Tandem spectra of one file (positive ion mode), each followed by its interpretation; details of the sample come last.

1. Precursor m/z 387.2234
strong (>30%): 84.0807 [C5H10N+] 129.1023 [C6H13N2O+] 387.2228 [C17H31N4O6+ (precursor)]
medium (5-30%): 70.0651 [C4H8N+] 86.0964 [C5H12N+] 105.0701 [C8H9+] 126.0916 [C7H12NO+] 130.0863 [C6H12NO2+] 189.1235 [C8H17N2O3+]
weak (<5%): 53.0030 74.0242 85.1211 154.9149
Annotation?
Tentative composition C17H31N4O6+. Class: Carboxylic acids and derivatives. It comes off at 69 s.

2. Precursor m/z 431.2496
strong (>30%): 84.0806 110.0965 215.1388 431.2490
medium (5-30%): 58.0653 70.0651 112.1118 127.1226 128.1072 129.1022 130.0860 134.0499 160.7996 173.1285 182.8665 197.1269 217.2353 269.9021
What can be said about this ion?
Fragments with one fitting formula: 173.1285 C8H17N2O2+, 130.0860 C6H12NO2+, 129.1022 C6H13N2O+, 128.1072 C7H14NO+, 127.1226 C7H15N2+, 112.1118 C7H14N+, 110.0965 C7H12N+, 84.0806 C5H10N+, 70.0651 C4H8N+, 58.0653 C3H8N+. Candidate ion formulas, none certain: C19H35N4O7+ (71% of fragment height). It comes off at 75 s.

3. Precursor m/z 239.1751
strong (>30%): 123.1167 [C9H15+] 166.0861 [C9H12NO2+ loss of C4H11N] 239.1748 [C13H23N2O2+ (precursor)]
medium (5-30%): 81.0697 [C6H9+] 89.0599
weak (<5%): 55.0043 57.0584 58.0652 [C3H8N+] 67.0541 [C5H7+] 192.1144
Annotation?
Tentatively 1-(2,2,6,6-tetramethylpiperidin-4-yl)pyrrolidine-2,5-dione, CC1(C)CC(N2C(=O)CCC2=O)CC(C)(C)N1 (C13H22N2O2, [M+H]+). It comes off at 120 s.
Candidates for C13H22N2O2 [M+H]+, with the chance of each: 0.52 1-(2,2,6,6-tetramethylpiperidin-4-yl)pyrrolidine-2,5-dione, CC1(C)CC(N2C(=O)CCC2=O)CC(C)(C)N1 | 0.48 none of these

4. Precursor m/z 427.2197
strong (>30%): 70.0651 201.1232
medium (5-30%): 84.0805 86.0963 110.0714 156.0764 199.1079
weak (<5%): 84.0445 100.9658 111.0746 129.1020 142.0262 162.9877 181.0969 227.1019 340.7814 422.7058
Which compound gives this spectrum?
Fragments with one fitting formula: 156.0764 C6H10N3O2+, 110.0714 C5H8N3+, 86.0963 C5H12N+, 84.0805 C5H10N+, 70.0651 C4H8N+. It comes off at 181 s.

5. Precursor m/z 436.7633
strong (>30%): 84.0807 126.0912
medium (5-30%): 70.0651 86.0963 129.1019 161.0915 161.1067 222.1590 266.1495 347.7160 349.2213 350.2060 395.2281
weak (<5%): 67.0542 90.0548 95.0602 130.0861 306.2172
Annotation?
Fragments with one fitting formula: 161.1067 C10H13N2+, 161.0915 C6H13N2O3+, 129.1019 C6H13N2O+, 126.0912 C7H12NO+, 86.0963 C5H12N+, 84.0807 C5H10N+, 70.0651 C4H8N+. It comes off at 192 s.

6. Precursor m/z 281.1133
strong (>30%): 120.0807 [C8H10N+] 235.1073 [C12H15N2O3+ loss of CH2O2]
medium (5-30%): 70.0287 [C3H4NO+] 74.0234 [C2H4NO2+] 136.0623 [C7H8N2O+•] 162.0416 166.0861 [C9H12NO2+] 281.1138 [C13H17N2O5+ (precursor)]
weak (<5%): 74.0200 103.0538 123.0611 189.1019
Which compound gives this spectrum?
Tentatively beta-aspartyl-phenylalanine, NC(CC(=O)NC(Cc1ccccc1)C(=O)O)C(=O)O (C13H16N2O5, [M+H]+). It comes off at 193 s.
Candidates for C13H16N2O5 [M+H]+, with the chance of each: 0.60 beta-aspartyl-phenylalanine, NC(CC(=O)NC(Cc1ccccc1)C(=O)O)C(=O)O | 0.05 Asp-Phe, NC(CC(=O)O)C(=O)NC(Cc1ccccc1)C(=O)O | 0.35 none of these

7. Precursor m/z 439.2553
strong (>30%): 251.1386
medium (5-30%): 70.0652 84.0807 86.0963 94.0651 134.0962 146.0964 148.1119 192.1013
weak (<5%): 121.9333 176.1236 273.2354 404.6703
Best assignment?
Fragments with one fitting formula: 148.1119 C10H14N+, 146.0964 C10H12N+, 134.0962 C9H12N+, 94.0651 C6H8N+, 86.0963 C5H12N+, 84.0807 C5H10N+, 70.0652 C4H8N+. Candidate ion formulas, none certain: C21H35N4O6+ (84% of fragment height). It comes off at 206 s.

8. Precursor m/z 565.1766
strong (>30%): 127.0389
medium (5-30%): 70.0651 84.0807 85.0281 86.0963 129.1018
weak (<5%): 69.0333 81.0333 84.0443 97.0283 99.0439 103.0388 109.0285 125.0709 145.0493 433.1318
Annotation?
Fragments with one fitting formula: 129.1018 C6H13N2O+, 127.0389 C6H7O3+, 86.0963 C5H12N+, 85.0281 C4H5O2+, 84.0807 C5H10N+, 70.0651 C4H8N+. Candidate ion formulas, none certain: C24H29N4O12+ (95% of fragment height). It comes off at 215 s.

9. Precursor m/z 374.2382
strong (>30%): 89.0596 [C4H9O2+] 133.0858 [C6H13O3+] 357.2112 [C15H33O9+ loss of NH3]
medium (5-30%): 57.0337 [C3H5O+] 87.0438 [C4H7O2+] 101.0596 [C5H9O2+] 107.0703 [C4H11O3+] 145.0859 [C7H13O3+] 177.1121 [C8H17O4+] 189.1118 [C9H17O4+] 195.1226 [C8H19O5+] 207.1230 251.1478
weak (<5%): 84.0808 86.0964 129.1020 151.0963 [C6H15O4+] 357.1670
What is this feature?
Tentatively 1,3-bis[2-[2-(2-hydroxyethoxy)ethoxy]ethoxy]propan-2-ol, OCCOCCOCCOCC(O)COCCOCCOCCO or a related isomer (C15H32O9, [M+NH4]+). Class: Glycerolipids. It comes off at 216 s.
Candidates for C15H32O9 [M+NH4]+, with the chance of each: 0.32 1,3-bis[2-[2-(2-hydroxyethoxy)ethoxy]ethoxy]propan-2-ol, OCCOCCOCCOCC(O)COCCOCCOCCO | 0.07 OCCOCCOCC(COCCOCCO)OCCOCCO | 0.04 OCCOCCOCCOCCOCCOCCOCC(O)CO | 0.57 none of these

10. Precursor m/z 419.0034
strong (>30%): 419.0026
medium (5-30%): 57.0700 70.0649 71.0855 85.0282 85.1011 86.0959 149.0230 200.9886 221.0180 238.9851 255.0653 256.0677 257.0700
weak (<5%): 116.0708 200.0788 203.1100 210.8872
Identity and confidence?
Fragments with one fitting formula: 116.0708 C5H10NO2+, 86.0959 C5H12N+, 85.1011 C6H13+, 85.0282 C4H5O2+, 71.0855 C5H11+, 70.0649 C4H8N+, 57.0700 C4H9+. It comes off at 230 s.

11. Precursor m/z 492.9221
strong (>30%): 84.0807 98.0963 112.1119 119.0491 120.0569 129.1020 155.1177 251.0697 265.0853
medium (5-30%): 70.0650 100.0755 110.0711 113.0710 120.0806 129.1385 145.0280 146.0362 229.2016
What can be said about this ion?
Fragments with one fitting formula: 155.1177 C8H15N2O+, 129.1385 C7H17N2+, 129.1020 C6H13N2O+, 120.0806 C8H10N+, 113.0710 C5H9N2O+, 112.1119 C7H14N+, 110.0711 C5H8N3+, 100.0755 C5H10NO+, 98.0963 C6H12N+, 84.0807 C5H10N+, 70.0650 C4H8N+. It comes off at 231 s.

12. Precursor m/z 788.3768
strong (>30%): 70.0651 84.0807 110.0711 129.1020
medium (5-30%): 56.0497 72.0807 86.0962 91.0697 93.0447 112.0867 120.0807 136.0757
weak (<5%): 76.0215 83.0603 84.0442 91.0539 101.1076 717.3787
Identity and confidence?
Fragments with one fitting formula: 136.0757 C8H10NO+, 129.1020 C6H13N2O+, 120.0807 C8H10N+, 112.0867 C5H10N3+, 110.0711 C5H8N3+, 93.0447 C5H5N2+, 86.0962 C5H12N+, 84.0807 C5H10N+, 72.0807 C4H10N+, 70.0651 C4H8N+, 56.0497 C3H6N+. It comes off at 232 s.

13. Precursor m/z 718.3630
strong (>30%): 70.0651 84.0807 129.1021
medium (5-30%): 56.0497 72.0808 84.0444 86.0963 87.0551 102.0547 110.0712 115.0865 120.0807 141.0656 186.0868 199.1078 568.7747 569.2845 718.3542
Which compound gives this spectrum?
Fragments with one fitting formula: 141.0656 C6H9N2O2+, 129.1021 C6H13N2O+, 120.0807 C8H10N+, 115.0865 C5H11N2O+, 110.0712 C5H8N3+, 102.0547 C4H8NO2+, 87.0551 C3H7N2O+, 86.0963 C5H12N+, 84.0807 C5H10N+, 84.0444 C4H6NO+, 72.0808 C4H10N+, 70.0651 C4H8N+, 56.0497 C3H6N+. It comes off at 232 s.

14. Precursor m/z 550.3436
strong (>30%): 70.0650 89.0595 [C4H9O2+] 133.0857 [C6H13O3+]
medium (5-30%): 84.0001 86.0962 87.0440 [C4H7O2+] 101.0597 [C5H9O2+] 145.0860 [C7H13O3+] 177.1118 [C8H17O4+] 189.1125 [C9H17O4+] 295.9262 533.3121
weak (<5%): 103.0387 [C4H7O3+]
What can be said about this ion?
Tentative composition C23H52NO13+. It comes off at 244 s.

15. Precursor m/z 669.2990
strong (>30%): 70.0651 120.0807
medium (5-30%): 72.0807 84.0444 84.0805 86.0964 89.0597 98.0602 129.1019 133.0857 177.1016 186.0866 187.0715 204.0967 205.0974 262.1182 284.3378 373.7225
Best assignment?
Fragments with one fitting formula: 133.0857 C6H13O3+, 129.1019 C6H13N2O+, 120.0807 C8H10N+, 98.0602 C5H8NO+, 89.0597 C4H9O2+, 86.0964 C5H12N+, 84.0805 C5H10N+, 84.0444 C4H6NO+, 72.0807 C4H10N+, 70.0651 C4H8N+. It comes off at 245 s.

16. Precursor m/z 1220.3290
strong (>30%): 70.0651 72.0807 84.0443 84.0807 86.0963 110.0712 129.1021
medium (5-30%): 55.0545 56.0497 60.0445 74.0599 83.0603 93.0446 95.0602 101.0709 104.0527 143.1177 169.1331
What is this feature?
Fragments with one fitting formula: 169.1331 C9H17N2O+, 143.1177 C7H15N2O+, 129.1021 C6H13N2O+, 110.0712 C5H8N3+, 101.0709 C4H9N2O+, 95.0602 C5H7N2+, 93.0446 C5H5N2+, 86.0963 C5H12N+, 84.0807 C5H10N+, 84.0443 C4H6NO+, 83.0603 C4H7N2+, 74.0599 C3H8NO+, 72.0807 C4H10N+, 70.0651 C4H8N+, 60.0445 C2H6NO+, 56.0497 C3H6N+, 55.0545 C4H7+. It comes off at 253 s.

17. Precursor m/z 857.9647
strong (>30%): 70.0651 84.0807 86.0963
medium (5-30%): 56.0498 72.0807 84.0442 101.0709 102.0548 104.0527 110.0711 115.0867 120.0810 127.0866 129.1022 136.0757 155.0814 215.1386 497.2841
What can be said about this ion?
Fragments with one fitting formula: 155.0814 C7H11N2O2+, 136.0757 C8H10NO+, 129.1022 C6H13N2O+, 127.0866 C6H11N2O+, 120.0810 C8H10N+, 115.0867 C5H11N2O+, 110.0711 C5H8N3+, 102.0548 C4H8NO2+, 101.0709 C4H9N2O+, 86.0963 C5H12N+, 84.0807 C5H10N+, 84.0442 C4H6NO+, 72.0807 C4H10N+, 70.0651 C4H8N+, 56.0498 C3H6N+. It comes off at 270 s.

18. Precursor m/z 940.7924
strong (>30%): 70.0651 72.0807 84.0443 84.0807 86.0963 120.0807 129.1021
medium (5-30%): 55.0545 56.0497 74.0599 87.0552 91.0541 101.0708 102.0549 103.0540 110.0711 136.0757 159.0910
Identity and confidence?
Fragments with one fitting formula: 159.0910 C10H11N2+, 136.0757 C8H10NO+, 129.1021 C6H13N2O+, 120.0807 C8H10N+, 110.0711 C5H8N3+, 103.0540 C8H7+, 102.0549 C4H8NO2+, 101.0708 C4H9N2O+, 91.0541 C7H7+, 87.0552 C3H7N2O+, 86.0963 C5H12N+, 84.0807 C5H10N+, 84.0443 C4H6NO+, 74.0599 C3H8NO+, 72.0807 C4H10N+, 70.0651 C4H8N+, 56.0497 C3H6N+, 55.0545 C4H7+. It comes off at 278 s.

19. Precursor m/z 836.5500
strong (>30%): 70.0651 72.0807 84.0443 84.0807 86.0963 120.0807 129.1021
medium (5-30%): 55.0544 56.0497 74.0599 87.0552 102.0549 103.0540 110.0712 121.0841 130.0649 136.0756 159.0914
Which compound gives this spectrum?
Fragments with one fitting formula: 159.0914 C10H11N2+, 136.0756 C8H10NO+, 130.0649 C9H8N+, 129.1021 C6H13N2O+, 120.0807 C8H10N+, 110.0712 C5H8N3+, 103.0540 C8H7+, 102.0549 C4H8NO2+, 87.0552 C3H7N2O+, 86.0963 C5H12N+, 84.0807 C5H10N+, 84.0443 C4H6NO+, 74.0599 C3H8NO+, 72.0807 C4H10N+, 70.0651 C4H8N+, 56.0497 C3H6N+, 55.0544 C4H7+. It comes off at 280 s.

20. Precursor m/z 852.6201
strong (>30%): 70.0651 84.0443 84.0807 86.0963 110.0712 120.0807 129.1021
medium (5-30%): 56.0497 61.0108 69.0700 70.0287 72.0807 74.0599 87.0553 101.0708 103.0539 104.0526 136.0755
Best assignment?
Fragments with one fitting formula: 136.0755 C8H10NO+, 129.1021 C6H13N2O+, 120.0807 C8H10N+, 110.0712 C5H8N3+, 103.0539 C8H7+, 101.0708 C4H9N2O+, 87.0553 C3H7N2O+, 86.0963 C5H12N+, 84.0807 C5H10N+, 84.0443 C4H6NO+, 74.0599 C3H8NO+, 72.0807 C4H10N+, 70.0651 C4H8N+, 70.0287 C3H4NO+, 69.0700 C5H9+, 56.0497 C3H6N+. It comes off at 280 s.

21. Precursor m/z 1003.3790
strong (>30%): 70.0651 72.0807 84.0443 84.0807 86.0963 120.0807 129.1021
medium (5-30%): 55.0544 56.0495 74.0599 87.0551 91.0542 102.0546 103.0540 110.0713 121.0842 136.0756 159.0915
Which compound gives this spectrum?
Fragments with one fitting formula: 159.0915 C10H11N2+, 136.0756 C8H10NO+, 129.1021 C6H13N2O+, 120.0807 C8H10N+, 110.0713 C5H8N3+, 103.0540 C8H7+, 102.0546 C4H8NO2+, 91.0542 C7H7+, 87.0551 C3H7N2O+, 86.0963 C5H12N+, 84.0807 C5H10N+, 84.0443 C4H6NO+, 74.0599 C3H8NO+, 72.0807 C4H10N+, 70.0651 C4H8N+, 56.0495 C3H6N+, 55.0544 C4H7+. It comes off at 284 s.

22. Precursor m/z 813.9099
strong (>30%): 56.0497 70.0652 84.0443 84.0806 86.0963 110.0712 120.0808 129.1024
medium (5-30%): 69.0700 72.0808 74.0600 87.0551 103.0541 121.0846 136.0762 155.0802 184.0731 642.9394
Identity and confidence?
Fragments with one fitting formula: 129.1024 C6H13N2O+, 120.0808 C8H10N+, 110.0712 C5H8N3+, 103.0541 C8H7+, 87.0551 C3H7N2O+, 86.0963 C5H12N+, 84.0806 C5H10N+, 84.0443 C4H6NO+, 74.0600 C3H8NO+, 72.0808 C4H10N+, 70.0652 C4H8N+, 69.0700 C5H9+, 56.0497 C3H6N+. It comes off at 285 s.

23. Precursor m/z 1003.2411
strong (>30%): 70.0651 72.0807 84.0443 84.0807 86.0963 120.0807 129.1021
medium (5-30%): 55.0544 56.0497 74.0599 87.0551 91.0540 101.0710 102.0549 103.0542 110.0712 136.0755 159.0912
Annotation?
Fragments with one fitting formula: 159.0912 C10H11N2+, 136.0755 C8H10NO+, 129.1021 C6H13N2O+, 120.0807 C8H10N+, 110.0712 C5H8N3+, 103.0542 C8H7+, 102.0549 C4H8NO2+, 101.0710 C4H9N2O+, 91.0540 C7H7+, 87.0551 C3H7N2O+, 86.0963 C5H12N+, 84.0807 C5H10N+, 84.0443 C4H6NO+, 74.0599 C3H8NO+, 72.0807 C4H10N+, 70.0651 C4H8N+, 56.0497 C3H6N+, 55.0544 C4H7+. It comes off at 285 s.

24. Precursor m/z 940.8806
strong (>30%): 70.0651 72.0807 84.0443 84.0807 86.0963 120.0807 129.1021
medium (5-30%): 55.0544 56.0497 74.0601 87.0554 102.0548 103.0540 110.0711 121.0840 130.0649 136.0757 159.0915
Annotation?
Fragments with one fitting formula: 159.0915 C10H11N2+, 136.0757 C8H10NO+, 130.0649 C9H8N+, 129.1021 C6H13N2O+, 120.0807 C8H10N+, 110.0711 C5H8N3+, 103.0540 C8H7+, 102.0548 C4H8NO2+, 87.0554 C3H7N2O+, 86.0963 C5H12N+, 84.0807 C5H10N+, 84.0443 C4H6NO+, 74.0601 C3H8NO+, 72.0807 C4H10N+, 70.0651 C4H8N+, 56.0497 C3H6N+, 55.0544 C4H7+. It comes off at 287 s.

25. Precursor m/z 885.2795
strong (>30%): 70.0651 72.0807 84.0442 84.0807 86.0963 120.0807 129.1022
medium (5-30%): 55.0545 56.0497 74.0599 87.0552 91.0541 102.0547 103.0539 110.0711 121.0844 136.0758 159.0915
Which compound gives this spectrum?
Fragments with one fitting formula: 159.0915 C10H11N2+, 136.0758 C8H10NO+, 129.1022 C6H13N2O+, 120.0807 C8H10N+, 110.0711 C5H8N3+, 103.0539 C8H7+, 102.0547 C4H8NO2+, 91.0541 C7H7+, 87.0552 C3H7N2O+, 86.0963 C5H12N+, 84.0807 C5H10N+, 84.0442 C4H6NO+, 74.0599 C3H8NO+, 72.0807 C4H10N+, 70.0651 C4H8N+, 56.0497 C3H6N+, 55.0545 C4H7+. It comes off at 288 s.

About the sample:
Organism: Mus musculus
Mass spectrometer: Q Exactive
Study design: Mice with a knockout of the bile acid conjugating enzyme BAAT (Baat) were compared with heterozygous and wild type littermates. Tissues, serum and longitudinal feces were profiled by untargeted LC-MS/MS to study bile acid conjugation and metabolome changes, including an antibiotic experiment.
Sample metadata: extract: 70% methanol; material: ileum
Data set: BAAT knockout mouse metabolome
